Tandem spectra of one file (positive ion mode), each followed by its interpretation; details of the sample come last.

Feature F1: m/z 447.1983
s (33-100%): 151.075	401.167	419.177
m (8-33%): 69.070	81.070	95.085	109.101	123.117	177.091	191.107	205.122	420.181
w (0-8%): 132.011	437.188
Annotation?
Fragments with one fitting formula: 123.117 C9H15+, 109.101 C8H13+, 95.085 C7H11+, 81.070 C6H9+, 69.070 C5H9+. Formula candidates: C19H31N2O10+, score 0.09. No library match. Retention 5.8 min.

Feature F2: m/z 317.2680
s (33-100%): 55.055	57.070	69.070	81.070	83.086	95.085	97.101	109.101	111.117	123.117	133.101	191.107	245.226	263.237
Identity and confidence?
[M+H]+ of C18H36O4; probably 9,10-Dihydroxystearic acid, CCCCCCCCC(O)C(O)CCCCCCCC(=O)O or a near isomer. Class: Fatty Acyls. Retention 5.8 min.
Peak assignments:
263.237 C18H31O+ (3 H2O lost)
245.226 C18H29+ (H8O4 lost)
133.101 C10H13+ (C8H24O4 lost)
123.117 C9H15+ (C9H22O4 lost)
111.117 C8H15+
109.101 C8H13+
97.101 C7H13+
95.085 C7H11+
83.086 C6H11+
81.070 C6H9+
69.070 C5H9+
57.070 C4H9+
55.055 C4H7+

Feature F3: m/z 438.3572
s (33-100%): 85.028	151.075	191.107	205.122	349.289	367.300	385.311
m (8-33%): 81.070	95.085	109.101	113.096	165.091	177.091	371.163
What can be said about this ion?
Best ion formula, uncertain: C26H48NO4+. Retention 5.8 min.
Peak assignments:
385.311 C26H41O2+ (2 H2O + NH3 lost)
367.300 C26H39O+ (H9NO3 lost)
349.289 C26H37+ (H11NO4 lost)
205.122 C13H17O2+
191.107 C12H15O2+
177.091 C11H13O2+
165.091 C10H13O2+
151.075 C9H11O2+
113.096 C7H13O+
109.101 C8H13+
95.085 C7H11+
85.028 C4H5O2+
81.070 C6H9+

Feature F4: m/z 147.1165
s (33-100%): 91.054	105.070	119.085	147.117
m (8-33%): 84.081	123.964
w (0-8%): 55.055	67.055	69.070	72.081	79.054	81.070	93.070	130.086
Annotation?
Losses from the precursor: C2H4 to 119.085, C3H6 to 105.070, C4H8 to 91.054. Fragments with one fitting formula: 119.085 C9H11+, 105.070 C8H9+, 93.070 C7H9+, 91.054 C7H7+, 81.070 C6H9+, 79.054 C6H7+, 69.070 C5H9+, 67.055 C5H7+, 55.055 C4H7+. Commonly read as 91.054 (benzyl or tropylium), though other structures fit. No confident formula. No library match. Retention 5.6 min.

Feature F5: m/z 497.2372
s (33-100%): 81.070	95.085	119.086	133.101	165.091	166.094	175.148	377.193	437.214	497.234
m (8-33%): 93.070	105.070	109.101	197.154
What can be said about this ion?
Fragments with one fitting formula: 133.101 C10H13+, 119.086 C9H11+, 109.101 C8H13+, 105.070 C8H9+, 95.085 C7H11+, 93.070 C7H9+, 81.070 C6H9+. No confident formula. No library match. Retention 5.6 min.

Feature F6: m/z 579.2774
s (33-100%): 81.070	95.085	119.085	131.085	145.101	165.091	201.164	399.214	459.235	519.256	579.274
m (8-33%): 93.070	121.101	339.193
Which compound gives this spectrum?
Losses from the precursor: C2H4O2 to 519.256, C6H12O6 to 399.214. Fragments with one fitting formula: 145.101 C11H13+, 131.085 C10H11+, 119.085 C9H11+, 95.085 C7H11+, 93.070 C7H9+, 81.070 C6H9+. Formula candidates: C28H44NaO11+, score 0.24. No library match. Retention 5.7 min.

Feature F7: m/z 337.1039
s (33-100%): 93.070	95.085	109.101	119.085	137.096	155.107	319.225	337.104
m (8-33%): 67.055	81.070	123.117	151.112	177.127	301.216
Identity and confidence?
Likely Diethylene glycol dibenzoate, O=C(OCCOCCOC(=O)c1ccccc1)c1ccccc1 (C18H18O5, [M+Na]+). Another ion of the same compound would help confirm this. Retention 5.7 min.
Peak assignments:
337.104 C18H18NaO5+ (precursor)
151.112 C10H15O+ (C8H3NaO4 lost)
137.096 C9H13O+
119.085 C9H11+
109.101 C8H13+
95.085 C7H11+
93.070 C7H9+
81.070 C6H9+
67.055 C5H7+

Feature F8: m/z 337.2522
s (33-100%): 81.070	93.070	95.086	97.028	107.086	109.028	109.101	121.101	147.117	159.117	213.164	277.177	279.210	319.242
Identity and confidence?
Best ion formula, uncertain: C24H33O+. Retention 5.8 min.
Peak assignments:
319.242 C24H31+ (H2O lost)
279.210 C21H27+ (C3H6O lost)
213.164 C16H21+ (C8H12O lost)
159.117 C12H15+ (C12H18O lost)
147.117 C11H15+ (C13H18O lost)
109.101 C8H13+
107.086 C8H11+
95.086 C7H11+
93.070 C7H9+
81.070 C6H9+

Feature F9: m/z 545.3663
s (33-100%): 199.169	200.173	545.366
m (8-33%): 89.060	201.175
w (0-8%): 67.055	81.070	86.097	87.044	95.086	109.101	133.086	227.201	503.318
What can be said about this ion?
Best ion formula, uncertain: C27H54NaO9+. Retention 5.9 min.
Possible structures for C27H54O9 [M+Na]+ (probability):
CCCCCCCCCC(=O)OCCOCCOCCOCCOCCOCCOCCOC(C)C, p=29%
CCCCCCCCCCCC(=O)OCCOCCOCCOCCOCCOCCOCCOC, p=9%
heptacos-1-ene-4,6,8,10,12,14,16,18,24-nonol, C=CCC(O)CC(O)CC(O)CC(O)CC(O)CC(O)CC(O)CC(O)CCCCCC(O)CCC, p=4%
not listed, p=58%
Peak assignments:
545.366 C27H54NaO9+ (precursor)
503.318 C24H48NaO9+ (C3H6 lost)
227.201 C14H27O2+
199.169 C12H23O2+
133.086 C6H13O3+
109.101 C8H13+
95.086 C7H11+
89.060 C4H9O2+
87.044 C4H7O2+
81.070 C6H9+
67.055 C5H7+

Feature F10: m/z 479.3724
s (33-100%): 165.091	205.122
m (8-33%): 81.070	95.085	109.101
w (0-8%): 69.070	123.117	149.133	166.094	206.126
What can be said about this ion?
Tentatively Cc1c(C)c2c(c(C)c1O)CCC(C)(CCCC(C)CCCC(C)(O)CCC(O)C(C)(C)O)O2 or a related isomer (C29H50O5, [M+H]+). Class: Prenol lipids. Retention 5.8 min.
Possible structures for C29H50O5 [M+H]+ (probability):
Cc1c(C)c2c(c(C)c1O)CCC(C)(CCCC(C)CCCC(C)(O)CCC(O)C(C)(C)O)O2, p=6%
CCC(O)C(O)CCC(C)(O)CCCC(C)CCCC1(C)CCc2c(C)c(O)c(C)c(C)c2O1, p=6%
Cc1c(C)c2c(c(C)c1O)CCC(C)(CCCC(CO)CCCC(CO)CCCC(C)CO)O2, p=4%
not listed, p=84%
Peak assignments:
205.122 C13H17O2+
165.091 C10H13O2+
149.133 C11H17+
123.117 C9H15+
109.101 C8H13+
95.085 C7H11+
81.070 C6H9+
69.070 C5H9+

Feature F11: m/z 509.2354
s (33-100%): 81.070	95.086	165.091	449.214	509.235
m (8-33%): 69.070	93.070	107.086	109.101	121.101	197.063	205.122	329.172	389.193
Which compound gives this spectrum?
Likely formula C24H38O10 ([M+Na]+, ion C24H38NaO10+). Retention 5.7 min.
Peak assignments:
509.235 C24H38NaO10+ (precursor)
449.214 C22H34NaO8+ (C2H4O2 lost)
389.193 C20H30NaO6+ (C4H8O4 lost)
329.172 C18H26NaO4+ (C6H12O6 lost)
205.122 C13H17O2+
165.091 C10H13O2+
109.101 C8H13+
107.086 C8H11+
95.086 C7H11+
93.070 C7H9+
81.070 C6H9+
69.070 C5H9+

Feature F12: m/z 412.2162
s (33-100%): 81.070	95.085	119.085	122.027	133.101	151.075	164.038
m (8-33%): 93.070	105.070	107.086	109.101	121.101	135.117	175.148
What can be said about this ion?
Likely formula C21H33NO5S ([M+H]+, ion C21H34NO5S+). Class: Carboxylic acids and derivatives. A better scan would help confirm this. Retention 5.7 min.
Possible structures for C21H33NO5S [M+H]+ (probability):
CCCCCCCC=CC=CC=CC(CC(=O)O)SCC(NC(C)=O)C(=O)O (in silico), p=12%
not listed, p=88%
Peak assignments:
175.148 C13H19+
164.038 C5H10NO3S+
151.075 C9H11O2+
135.117 C10H15+
133.101 C10H13+
122.027 C3H8NO2S+
119.085 C9H11+
109.101 C8H13+
107.086 C8H11+
105.070 C8H9+
95.085 C7H11+
93.070 C7H9+
81.070 C6H9+

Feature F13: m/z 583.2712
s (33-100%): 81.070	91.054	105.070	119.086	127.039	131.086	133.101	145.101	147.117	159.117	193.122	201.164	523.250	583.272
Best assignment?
Likely formula C27H44O12 ([M+Na]+, ion C27H44NaO12+). Retention 5.8 min.
Peak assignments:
583.272 C27H44NaO12+ (precursor)
523.250 C25H40NaO10+ (C2H4O2 lost)
201.164 C15H21+
193.122 C12H17O2+
159.117 C12H15+
147.117 C11H15+
145.101 C11H13+
133.101 C10H13+
131.086 C10H11+
127.039 C6H7O3+
119.086 C9H11+
105.070 C8H9+
91.054 C7H7+
81.070 C6H9+

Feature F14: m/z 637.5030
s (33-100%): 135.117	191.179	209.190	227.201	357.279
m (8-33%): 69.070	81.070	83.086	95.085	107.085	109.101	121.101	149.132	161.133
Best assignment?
Fragments with one fitting formula: 161.133 C12H17+, 149.132 C11H17+, 135.117 C10H15+, 109.101 C8H13+, 107.085 C8H11+, 95.085 C7H11+, 83.086 C6H11+, 81.070 C6H9+, 69.070 C5H9+. No confident formula. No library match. Retention 5.7 min.

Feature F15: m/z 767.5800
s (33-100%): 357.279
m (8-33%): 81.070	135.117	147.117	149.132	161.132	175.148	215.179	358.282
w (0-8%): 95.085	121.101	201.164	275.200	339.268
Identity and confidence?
Tentatively CC(CCC(=O)OC1CCC2(C)C(CCC3C2CC(O)C2(C)C(C(C)CCC(=O)O)CCC32)C1)C1CCC2C3CCC4CC(O)CCC4(C)C3CC(O)C12C or a related isomer (C48H78O7, [M+H]+). Class: Steroids and steroid derivatives. Retention 5.7 min.
Peak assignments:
357.279 C24H37O2+
339.268 C24H35O+
275.200 C18H27O2+
215.179 C16H23+
201.164 C15H21+
175.148 C13H19+
161.132 C12H17+
149.132 C11H17+
147.117 C11H15+
135.117 C10H15+
95.085 C7H11+
81.070 C6H9+

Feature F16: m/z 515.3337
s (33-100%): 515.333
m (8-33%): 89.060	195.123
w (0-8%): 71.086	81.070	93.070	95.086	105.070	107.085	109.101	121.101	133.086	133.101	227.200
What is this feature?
Best ion formula, uncertain: C29H48NaO6+. Another ion of the same compound would help confirm this. Retention 5.8 min.
Peak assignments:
515.333 C29H48NaO6+ (precursor)
227.200 C14H27O2+
195.123 C8H19O5+
133.101 C10H13+
109.101 C8H13+
107.085 C8H11+
105.070 C8H9+
95.086 C7H11+
93.070 C7H9+
81.070 C6H9+
71.086 C5H11+

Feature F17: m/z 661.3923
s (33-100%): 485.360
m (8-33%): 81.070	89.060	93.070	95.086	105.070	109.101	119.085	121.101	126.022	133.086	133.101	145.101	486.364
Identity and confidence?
Likely formula C35H58O10 ([M+Na]+, ion C35H58NaO10+). Retention 5.8 min.
Peak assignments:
485.360 C29H50NaO4+ (C6H8O6 lost)
145.101 C11H13+
133.101 C10H13+
119.085 C9H11+
109.101 C8H13+
105.070 C8H9+
95.086 C7H11+
93.070 C7H9+
81.070 C6H9+

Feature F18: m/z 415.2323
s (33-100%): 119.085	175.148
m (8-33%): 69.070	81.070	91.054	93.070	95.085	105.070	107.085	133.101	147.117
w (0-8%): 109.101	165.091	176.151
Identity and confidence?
Likely formula C21H34O8 ([M+H]+, ion C21H35O8+). Retention 5.7 min.
Possible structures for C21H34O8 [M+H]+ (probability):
CC(=O)OC(C)C=CC1=C(C)CC(OC2OC(CO)C(O)C(O)C2O)CC1(C)C (in silico), p=11%
not listed, p=89%
Peak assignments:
175.148 C13H19+
165.091 C10H13O2+
147.117 C11H15+
133.101 C10H13+
119.085 C9H11+
109.101 C8H13+
107.085 C8H11+
105.070 C8H9+
95.085 C7H11+
93.070 C7H9+
91.054 C7H7+
81.070 C6H9+
69.070 C5H9+

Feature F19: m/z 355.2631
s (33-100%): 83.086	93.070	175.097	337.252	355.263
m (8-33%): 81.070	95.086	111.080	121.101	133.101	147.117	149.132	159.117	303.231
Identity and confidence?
Losses from the precursor: H2O to 337.252. Fragments with one fitting formula: 159.117 C12H15+, 149.132 C11H17+, 147.117 C11H15+, 133.101 C10H13+, 111.080 C7H11O+, 95.086 C7H11+, 93.070 C7H9+, 83.086 C6H11+, 81.070 C6H9+. No confident formula. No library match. Retention 5.8 min.

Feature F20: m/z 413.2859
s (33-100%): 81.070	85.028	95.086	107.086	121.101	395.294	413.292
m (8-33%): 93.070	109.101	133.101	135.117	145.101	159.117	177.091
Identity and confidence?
Fragments with one fitting formula: 159.117 C12H15+, 145.101 C11H13+, 135.117 C10H15+, 133.101 C10H13+, 109.101 C8H13+, 107.086 C8H11+, 95.086 C7H11+, 93.070 C7H9+, 85.028 C4H5O2+, 81.070 C6H9+. No confident formula. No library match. Retention 5.6 min.

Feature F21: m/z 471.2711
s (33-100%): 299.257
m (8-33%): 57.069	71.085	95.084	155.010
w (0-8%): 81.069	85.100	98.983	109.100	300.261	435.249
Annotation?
Probably LPG 15:0, C21H43O9P, as [M+H]+. A better scan would help confirm this. Retention 5.7 min.
Peak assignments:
435.249 C21H40O7P+ (2 H2O lost)
299.257 C18H35O3+ (C3H9O6P lost)
155.010 C3H8O5P+
71.085 C5H11+
57.069 C4H9+

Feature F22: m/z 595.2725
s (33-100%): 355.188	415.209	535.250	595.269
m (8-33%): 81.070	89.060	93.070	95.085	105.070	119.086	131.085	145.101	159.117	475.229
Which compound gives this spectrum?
Losses from the precursor: C2H4O2 to 535.250, C6H12O6 to 415.209. Fragments with one fitting formula: 159.117 C12H15+, 145.101 C11H13+, 131.085 C10H11+, 119.086 C9H11+, 105.070 C8H9+, 95.085 C7H11+, 93.070 C7H9+, 89.060 C4H9O2+, 81.070 C6H9+. Commonly read as 89.060 (polyethylene glycol unit), though other structures fit. Formula candidates: C28H44NaO12+, score 0.26. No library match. Retention 5.9 min.

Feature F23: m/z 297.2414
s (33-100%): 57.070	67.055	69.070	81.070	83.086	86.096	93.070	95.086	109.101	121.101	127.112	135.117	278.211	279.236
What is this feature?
Fragments with one fitting formula: 135.117 C10H15+, 127.112 C8H15O+, 109.101 C8H13+, 95.086 C7H11+, 93.070 C7H9+, 86.096 C5H12N+, 83.086 C6H11+, 81.070 C6H9+, 69.070 C5H9+, 67.055 C5H7+, 57.070 C4H9+. Commonly read as 86.096 (leucine or isoleucine immonium), though other structures fit. No confident formula. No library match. Retention 5.7 min.

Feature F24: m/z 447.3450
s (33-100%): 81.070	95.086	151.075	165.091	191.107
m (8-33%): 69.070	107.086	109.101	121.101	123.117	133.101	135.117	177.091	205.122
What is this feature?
Best ion formula, uncertain: C28H47O4+. Class: Prenol lipids. A better scan would help confirm this. Retention 5.6 min.
Possible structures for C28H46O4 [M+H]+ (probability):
13'-Carboxy-gamma-tocopherol, Cc1c(O)cc2c(c1C)OC(C)(CCCC(C)CCCC(C)CCCC(C)C(=O)O)CC2, p=46%
CC1=C(C)C(=O)C(CCC(C)CCCC(C)CCCC(C)CCCC(C)C(=O)O)=CC1=O, p=6%
COc1cc(C)c2c(c1)CCC(C)(CCCC(C)CCCC(C)CCCC(C)C(=O)O)O2, p=3%
not listed, p=45%
Peak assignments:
205.122 C13H17O2+
191.107 C12H15O2+
177.091 C11H13O2+
165.091 C10H13O2+
151.075 C9H11O2+
135.117 C10H15+
133.101 C10H13+
123.117 C9H15+
109.101 C8H13+
107.086 C8H11+
95.086 C7H11+
81.070 C6H9+
69.070 C5H9+

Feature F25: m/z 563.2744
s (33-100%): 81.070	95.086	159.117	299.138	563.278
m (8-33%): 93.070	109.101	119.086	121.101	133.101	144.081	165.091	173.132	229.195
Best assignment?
Fragments with one fitting formula: 173.132 C13H17+, 159.117 C12H15+, 144.081 C10H10N+, 133.101 C10H13+, 119.086 C9H11+, 109.101 C8H13+, 95.086 C7H11+, 93.070 C7H9+, 81.070 C6H9+. Formula candidates: C32H39N2O7+, score 0.23. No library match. Retention 5.7 min.

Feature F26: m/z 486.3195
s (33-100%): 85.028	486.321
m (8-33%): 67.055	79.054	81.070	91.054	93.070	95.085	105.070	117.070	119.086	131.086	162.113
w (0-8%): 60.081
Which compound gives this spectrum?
A weak lead: CAR 22:7;O, C29H43NO5, [M+H]+. Retention 5.7 min.
Peak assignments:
486.321 C29H44NO5+ (precursor)
162.113 C7H16NO3+
131.086 C10H11+
119.086 C9H11+
117.070 C9H9+
105.070 C8H9+
95.085 C7H11+
93.070 C7H9+
91.054 C7H7+
85.028 C4H5O2+
81.070 C6H9+
79.054 C6H7+
67.055 C5H7+
60.081 C3H10N+

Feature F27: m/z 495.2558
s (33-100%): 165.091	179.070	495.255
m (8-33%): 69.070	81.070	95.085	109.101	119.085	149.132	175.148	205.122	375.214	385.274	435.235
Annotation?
Losses from the precursor: C2H4O2 to 435.235. Fragments with one fitting formula: 149.132 C11H17+, 119.085 C9H11+, 109.101 C8H13+, 95.085 C7H11+, 81.070 C6H9+, 69.070 C5H9+. Formula candidates: C30H39O4S+, score 0.20. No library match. Retention 5.9 min.

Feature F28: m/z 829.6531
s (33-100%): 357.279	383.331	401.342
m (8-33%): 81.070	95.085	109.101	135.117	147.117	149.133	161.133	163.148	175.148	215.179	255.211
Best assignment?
Fragments with one fitting formula: 163.148 C12H19+, 161.133 C12H17+, 149.133 C11H17+, 147.117 C11H15+, 135.117 C10H15+, 109.101 C8H13+, 95.085 C7H11+, 81.070 C6H9+. No confident formula. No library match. Retention 5.7 min.

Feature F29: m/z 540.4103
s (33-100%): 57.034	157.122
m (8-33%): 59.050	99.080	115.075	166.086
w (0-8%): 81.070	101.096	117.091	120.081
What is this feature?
Likely formula C27H54O9 ([M+NH4]+, ion C27H58NO9+). Retention 5.9 min.
Possible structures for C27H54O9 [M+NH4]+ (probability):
C=CCOCC(C)OCC(C)OCC(C)OCC(C)OCC(C)OCC(C)OCC(C)OCC(C)O (in silico), p=9%
C=CCOC(C)COC(C)COC(C)COC(C)COC(C)COC(C)COC(C)COC(C)CO (in silico), p=6%
not listed, p=85%
Peak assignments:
166.086 C9H12NO2+
157.122 C9H17O2+
117.091 C6H13O2+
115.075 C6H11O2+
101.096 C6H13O+
99.080 C6H11O+
81.070 C6H9+
59.050 C3H7O+
57.034 C3H5O+

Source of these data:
Organism: Homo sapiens
Acquired on: Q Exactive
Study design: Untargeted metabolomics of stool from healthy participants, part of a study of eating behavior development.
Method: C18 RP-UHPLC, Q Exactive, positive mode
Clinical group: healthy
Extract: ethanol-water (9:1)
Material: stool
Study: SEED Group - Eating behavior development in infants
